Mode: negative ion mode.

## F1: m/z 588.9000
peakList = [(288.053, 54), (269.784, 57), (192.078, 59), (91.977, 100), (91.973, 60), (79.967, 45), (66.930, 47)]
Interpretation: Reads as inorganic or metal-containing ion. Confidence 0.65. It comes off at 12.0 min. CE 27.5.

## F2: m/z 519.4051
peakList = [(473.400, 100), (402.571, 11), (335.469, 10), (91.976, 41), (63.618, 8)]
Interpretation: Ion formula probably C32H55O5-. This scan alone may not settle the call. Confidence 0.80. It comes off at 10.4 min. CE 27.5.
Peak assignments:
  473.400 = C31H53O3- loss of CH2O2

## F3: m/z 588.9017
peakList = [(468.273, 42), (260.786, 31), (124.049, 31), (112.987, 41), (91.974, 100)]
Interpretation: Reads as inorganic or metal-containing ion. Confidence 0.65. It comes off at 11.2 min. CE 27.5.

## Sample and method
Mass spectrometer: Thermo Q Exactive Orbitrap
Run type: blank
Dataset: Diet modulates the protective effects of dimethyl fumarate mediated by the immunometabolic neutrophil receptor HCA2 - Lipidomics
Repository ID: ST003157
